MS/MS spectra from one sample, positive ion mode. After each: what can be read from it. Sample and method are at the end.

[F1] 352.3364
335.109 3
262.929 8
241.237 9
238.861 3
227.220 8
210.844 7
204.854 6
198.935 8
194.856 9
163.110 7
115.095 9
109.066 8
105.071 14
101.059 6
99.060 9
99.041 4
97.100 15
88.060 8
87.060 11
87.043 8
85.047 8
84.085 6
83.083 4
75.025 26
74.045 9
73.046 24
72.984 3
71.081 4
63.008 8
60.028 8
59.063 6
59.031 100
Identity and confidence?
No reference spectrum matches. No formula scored well. Low-mass fragments fit 97.100 C7H13+, 87.043 C4H7O2+. tR 228 s.

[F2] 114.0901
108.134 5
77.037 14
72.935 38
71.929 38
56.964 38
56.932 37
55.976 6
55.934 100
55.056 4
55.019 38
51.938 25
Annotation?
Likely inorganic or metal-containing ion. tR 239 s.

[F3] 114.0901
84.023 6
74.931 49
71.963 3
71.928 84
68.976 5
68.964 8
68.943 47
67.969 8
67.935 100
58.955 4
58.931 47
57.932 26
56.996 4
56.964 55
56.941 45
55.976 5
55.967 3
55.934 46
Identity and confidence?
Best ion formula, uncertain: C6H12NO+. This scan alone may not settle the call. Some main peaks are unassigned, so the spectrum may be mixed. tR 244 s.

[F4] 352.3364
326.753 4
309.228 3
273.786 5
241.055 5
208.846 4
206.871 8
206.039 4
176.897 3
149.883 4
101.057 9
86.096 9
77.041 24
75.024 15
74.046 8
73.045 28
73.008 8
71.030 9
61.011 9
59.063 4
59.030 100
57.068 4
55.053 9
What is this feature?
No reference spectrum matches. No formula scored well. Low-mass fragments fit 86.096 C5H12N+, 55.053 C4H7+. tR 236 s.

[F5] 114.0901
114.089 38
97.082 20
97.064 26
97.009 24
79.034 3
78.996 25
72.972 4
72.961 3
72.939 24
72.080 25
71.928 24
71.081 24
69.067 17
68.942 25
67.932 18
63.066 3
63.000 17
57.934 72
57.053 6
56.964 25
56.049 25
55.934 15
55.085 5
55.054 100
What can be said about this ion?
Ion C6H12NO+, likely [M+H]+ of C6H11NO; structure open. Some main peaks are unassigned, so the spectrum may be mixed. tR 231 s.

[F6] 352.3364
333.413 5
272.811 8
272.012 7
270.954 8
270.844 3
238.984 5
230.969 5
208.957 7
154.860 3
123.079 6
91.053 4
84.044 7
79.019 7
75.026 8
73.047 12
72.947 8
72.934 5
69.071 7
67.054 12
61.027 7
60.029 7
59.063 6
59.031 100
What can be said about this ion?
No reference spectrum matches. No formula scored well. Low-mass fragments fit 84.044 C4H6NO+, 67.054 C5H7+, 61.027 C2H5O2+. tR 242 s.

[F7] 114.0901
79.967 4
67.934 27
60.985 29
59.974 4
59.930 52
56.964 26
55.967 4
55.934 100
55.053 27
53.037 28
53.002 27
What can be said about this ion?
Ion formula C6H12NO+; adduct and structure open. Some main peaks are unassigned, so the spectrum may be mixed. tR 232 s.

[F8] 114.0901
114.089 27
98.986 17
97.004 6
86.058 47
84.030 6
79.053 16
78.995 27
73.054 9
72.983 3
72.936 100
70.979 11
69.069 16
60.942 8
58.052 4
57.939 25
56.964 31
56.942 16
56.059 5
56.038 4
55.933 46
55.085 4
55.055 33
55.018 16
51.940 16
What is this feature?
Ion C6H12NO+, likely [M+H]+ of C6H11NO; structure open. Some main peaks are unassigned, so the spectrum may be mixed. tR 243 s.

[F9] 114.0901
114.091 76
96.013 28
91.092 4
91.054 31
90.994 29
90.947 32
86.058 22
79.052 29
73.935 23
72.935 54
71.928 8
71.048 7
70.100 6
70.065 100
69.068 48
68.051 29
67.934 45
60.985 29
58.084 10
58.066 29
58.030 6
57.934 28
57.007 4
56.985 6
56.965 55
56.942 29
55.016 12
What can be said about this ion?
Ion C6H12NO+, likely [M+H]+ of C6H11NO; structure open. Some main peaks are unassigned, so the spectrum may be mixed. tR 238 s.

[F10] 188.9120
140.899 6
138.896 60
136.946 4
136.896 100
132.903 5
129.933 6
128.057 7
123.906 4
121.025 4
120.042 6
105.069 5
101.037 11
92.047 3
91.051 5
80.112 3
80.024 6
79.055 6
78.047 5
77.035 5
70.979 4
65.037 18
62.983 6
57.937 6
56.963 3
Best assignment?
Likely inorganic or metal-containing ion. tR 246 s.

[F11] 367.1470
350.415 8
350.116 15
338.136 16
326.995 10
321.964 5
305.695 19
294.046 13
274.161 10
254.078 20 C15H12NO3+
248.109 25 C10H18NO6+
230.076 51 C10H14O6+•
224.911 13
221.063 27 C8H13O7+
214.122 24
205.100 10 C16H13+
205.065 7
202.082 17
189.212 7
188.068 100 C11H10NO2+
187.056 45
184.088 12 C13H12O+•
174.227 6
160.073 24
149.022 26 C8H5O3+
146.057 59
144.079 8 C10H10N+
143.068 12 C7H11O3+
128.059 25
127.037 26 C6H7O3+
120.080 25 C8H10N+
103.037 50 C4H7O3+
84.021 26
80.060 18
Best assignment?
Ion C17H23N2O7+, likely [M+H]+ of C17H22N2O7; structure open. This scan alone may not settle the call. tR 229 s.

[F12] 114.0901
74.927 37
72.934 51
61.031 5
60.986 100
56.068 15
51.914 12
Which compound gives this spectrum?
Best ion formula, uncertain: C6H12NO+. This scan alone may not settle the call. Some main peaks are unassigned, so the spectrum may be mixed. tR 225 s.

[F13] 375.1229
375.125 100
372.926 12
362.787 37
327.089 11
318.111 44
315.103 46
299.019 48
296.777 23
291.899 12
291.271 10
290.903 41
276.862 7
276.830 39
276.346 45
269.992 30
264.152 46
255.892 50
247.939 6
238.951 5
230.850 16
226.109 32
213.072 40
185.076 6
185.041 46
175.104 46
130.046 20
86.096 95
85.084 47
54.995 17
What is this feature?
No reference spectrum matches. No formula scored well. Mass differences fit C2H4O2 to 315.103, C6H10O5 to 213.072. Low-mass fragments fit 86.096 C5H12N+. Often a marker: 86.096 (leucine or isoleucine immonium); isomers are possible. tR 237 s.

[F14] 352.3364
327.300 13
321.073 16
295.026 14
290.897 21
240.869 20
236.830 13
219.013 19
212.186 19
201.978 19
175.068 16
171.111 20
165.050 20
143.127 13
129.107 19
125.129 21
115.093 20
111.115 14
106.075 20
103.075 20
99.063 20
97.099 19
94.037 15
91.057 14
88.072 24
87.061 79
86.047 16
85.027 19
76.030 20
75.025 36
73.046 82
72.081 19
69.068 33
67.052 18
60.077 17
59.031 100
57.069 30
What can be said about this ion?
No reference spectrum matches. No formula scored well. Low-mass fragments fit 143.127 C6H15N4+, 111.115 C8H15+, 103.075 C5H11O2+, 72.081 C4H10N+, 57.069 C4H9+. tR 235 s.

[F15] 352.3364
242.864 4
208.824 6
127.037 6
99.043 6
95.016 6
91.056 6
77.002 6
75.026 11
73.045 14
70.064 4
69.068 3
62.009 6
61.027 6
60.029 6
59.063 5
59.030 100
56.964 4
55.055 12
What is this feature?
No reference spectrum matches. No formula scored well. Low-mass fragments fit 61.027 C2H5O2+, 55.055 C4H7+. tR 229 s.

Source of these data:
Sample origin: Brachypodium distachyon
Acquired on: 6520 Quadrupole Time-of-Flight LC/MS
Preparation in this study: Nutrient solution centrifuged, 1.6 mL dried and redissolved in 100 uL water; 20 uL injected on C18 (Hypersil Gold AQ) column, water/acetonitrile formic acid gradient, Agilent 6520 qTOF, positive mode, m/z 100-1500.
Strain: Bd21 and SBW25
Material: plant growth solution
Dataset: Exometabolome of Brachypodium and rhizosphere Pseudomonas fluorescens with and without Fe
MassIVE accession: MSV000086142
